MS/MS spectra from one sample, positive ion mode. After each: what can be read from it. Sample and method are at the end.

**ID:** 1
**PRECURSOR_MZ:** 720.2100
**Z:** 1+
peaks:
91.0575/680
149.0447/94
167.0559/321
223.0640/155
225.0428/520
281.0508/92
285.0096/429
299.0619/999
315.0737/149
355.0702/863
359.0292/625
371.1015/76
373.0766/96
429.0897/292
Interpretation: Likely siloxane background ion. (p = 0.95). RT = 12.3 min

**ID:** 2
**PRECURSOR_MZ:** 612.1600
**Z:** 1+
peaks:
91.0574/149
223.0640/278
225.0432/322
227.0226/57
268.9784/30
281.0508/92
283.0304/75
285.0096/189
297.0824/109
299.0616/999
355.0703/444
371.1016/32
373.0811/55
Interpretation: Likely siloxane background ion. (p = 0.95). RT = 12.4 min

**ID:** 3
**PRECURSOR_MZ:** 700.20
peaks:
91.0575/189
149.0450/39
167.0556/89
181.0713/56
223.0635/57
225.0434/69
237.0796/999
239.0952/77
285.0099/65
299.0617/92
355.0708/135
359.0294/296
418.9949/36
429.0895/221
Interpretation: Likely siloxane background ion. (p = 0.95). RT = 12.5 min

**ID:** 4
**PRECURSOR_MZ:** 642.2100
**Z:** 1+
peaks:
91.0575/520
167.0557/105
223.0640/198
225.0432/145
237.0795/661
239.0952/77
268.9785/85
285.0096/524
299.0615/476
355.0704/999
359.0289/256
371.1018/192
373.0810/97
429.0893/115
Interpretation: Likely siloxane background ion. (p = 0.95). RT = 12.4 min

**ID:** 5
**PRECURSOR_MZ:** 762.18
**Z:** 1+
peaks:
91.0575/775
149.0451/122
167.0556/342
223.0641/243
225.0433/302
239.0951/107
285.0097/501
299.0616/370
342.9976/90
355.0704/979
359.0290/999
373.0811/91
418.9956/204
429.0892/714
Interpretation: Likely siloxane background ion. (p = 0.95). RT = 12.4 min

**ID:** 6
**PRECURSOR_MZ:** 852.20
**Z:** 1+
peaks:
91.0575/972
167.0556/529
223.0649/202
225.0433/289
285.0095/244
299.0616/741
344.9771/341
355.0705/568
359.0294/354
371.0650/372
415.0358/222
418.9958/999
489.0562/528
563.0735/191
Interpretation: Likely siloxane background ion. (p = 0.95). RT = 12.3 min

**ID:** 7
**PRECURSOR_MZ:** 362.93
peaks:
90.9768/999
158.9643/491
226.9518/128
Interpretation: Likely salt cluster ion: C2H9O10SNa6+. (p = 0.97). RT = 12.3 min

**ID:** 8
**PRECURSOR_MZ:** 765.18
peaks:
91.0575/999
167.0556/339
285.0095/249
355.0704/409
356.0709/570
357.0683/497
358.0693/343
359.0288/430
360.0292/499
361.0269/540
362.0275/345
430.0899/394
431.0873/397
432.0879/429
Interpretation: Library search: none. No confident formula. RT = 12.4 min

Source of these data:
Source given for the study: environmental samples
MS platform: Q Exactive
Preparation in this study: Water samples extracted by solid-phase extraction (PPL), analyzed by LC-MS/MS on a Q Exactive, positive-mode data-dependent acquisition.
Extract: solid-phase extraction (PPL)
Setting: coral reef, Moorea
Material: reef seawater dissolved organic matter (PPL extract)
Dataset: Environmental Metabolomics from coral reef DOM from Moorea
